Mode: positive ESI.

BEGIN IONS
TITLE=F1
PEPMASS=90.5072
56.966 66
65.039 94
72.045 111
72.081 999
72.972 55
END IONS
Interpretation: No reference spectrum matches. No confident formula. Eluted at 5.6 min.

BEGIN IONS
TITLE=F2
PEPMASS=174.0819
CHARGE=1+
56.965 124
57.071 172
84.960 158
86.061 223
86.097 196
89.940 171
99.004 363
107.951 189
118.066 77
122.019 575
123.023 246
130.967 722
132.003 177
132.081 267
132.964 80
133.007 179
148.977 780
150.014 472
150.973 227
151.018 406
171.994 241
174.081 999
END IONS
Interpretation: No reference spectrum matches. No confident formula. Low-mass fragments fit 57.071 C4H9+. Eluted at 5.8 min.

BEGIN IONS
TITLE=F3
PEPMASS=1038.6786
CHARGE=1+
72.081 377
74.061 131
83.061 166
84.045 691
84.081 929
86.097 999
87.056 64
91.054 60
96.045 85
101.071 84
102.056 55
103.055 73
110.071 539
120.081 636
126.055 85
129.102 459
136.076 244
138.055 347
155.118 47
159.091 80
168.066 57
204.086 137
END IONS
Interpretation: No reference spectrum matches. No confident formula. Low-mass fragments fit 136.076 C8H10NO+, 129.102 C6H13N2O+, 120.081 C8H10N+, 110.071 C5H8N3+, 103.055 C8H7+, 102.056 C4H8NO2+, 101.071 C4H9N2O+, 96.045 C5H6NO+, 91.054 C7H7+, 87.056 C3H7N2O+, 86.097 C5H12N+, 84.081 C5H10N+, 84.045 C4H6NO+, 83.061 C4H7N2+, 74.061 C3H8NO+, 72.081 C4H10N+. Eluted at 5.2 min.

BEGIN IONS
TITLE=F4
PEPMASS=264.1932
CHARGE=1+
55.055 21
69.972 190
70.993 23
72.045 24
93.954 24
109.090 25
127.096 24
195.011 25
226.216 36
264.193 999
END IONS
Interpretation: The ion is C14H27NNaO2+. This ion alone may not settle the call. Eluted at 5.8 min.

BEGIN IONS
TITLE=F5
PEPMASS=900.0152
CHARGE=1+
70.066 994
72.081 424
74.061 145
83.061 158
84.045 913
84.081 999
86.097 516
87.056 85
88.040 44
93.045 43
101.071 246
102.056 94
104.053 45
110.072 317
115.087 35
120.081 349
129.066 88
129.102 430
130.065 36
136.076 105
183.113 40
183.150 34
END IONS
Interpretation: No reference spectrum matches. No confident formula. Low-mass fragments fit 129.102 C6H13N2O+, 129.066 C5H9N2O2+, 120.081 C8H10N+, 110.072 C5H8N3+, 102.056 C4H8NO2+, 101.071 C4H9N2O+, 87.056 C3H7N2O+, 86.097 C5H12N+, 84.081 C5H10N+, 84.045 C4H6NO+, 83.061 C4H7N2+, 74.061 C3H8NO+, 72.081 C4H10N+, 70.066 C4H8N+. Eluted at 5.2 min.

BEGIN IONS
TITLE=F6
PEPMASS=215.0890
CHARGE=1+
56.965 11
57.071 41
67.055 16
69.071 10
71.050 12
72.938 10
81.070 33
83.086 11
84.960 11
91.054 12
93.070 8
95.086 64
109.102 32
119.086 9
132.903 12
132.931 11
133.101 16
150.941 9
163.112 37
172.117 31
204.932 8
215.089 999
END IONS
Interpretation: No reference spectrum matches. No confident formula. Low-mass fragments fit 91.054 C7H7+, 83.086 C6H11+, 71.050 C4H7O+, 69.071 C5H9+, 57.071 C4H9+. Eluted at 5.4 min.

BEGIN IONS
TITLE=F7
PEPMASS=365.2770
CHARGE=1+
57.071 27 C4H9+
71.086 23 C5H11+
83.086 6
89.060 7
92.929 6
95.086 29 C7H11+
109.101 9 C8H13+
126.053 197 C4H9NNaO2+
144.158 7
171.118 6
216.958 6
240.232 159 C15H30NO+
262.188 10
262.214 182 C15H29NNaO+
275.916 8
304.110 6
307.239 8
307.271 206
308.113 6
312.262 6
365.276 999 precursor
END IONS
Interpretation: The ion is C19H38N2NaO3+. Likely class: Carboxylic acids and derivatives. Eluted at 5.3 min.

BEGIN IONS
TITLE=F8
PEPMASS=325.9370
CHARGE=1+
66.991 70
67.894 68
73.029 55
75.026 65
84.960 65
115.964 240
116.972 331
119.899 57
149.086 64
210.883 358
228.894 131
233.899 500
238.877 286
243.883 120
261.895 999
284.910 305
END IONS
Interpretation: Likely inorganic or metal-containing ion. Eluted at 6.1 min.

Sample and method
MS platform: Q Exactive
Preparation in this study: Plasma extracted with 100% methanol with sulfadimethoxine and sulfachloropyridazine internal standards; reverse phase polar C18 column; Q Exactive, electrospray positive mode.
Run type: pooled QC
Method: polar C18, positive mode, Q Exactive
Dataset: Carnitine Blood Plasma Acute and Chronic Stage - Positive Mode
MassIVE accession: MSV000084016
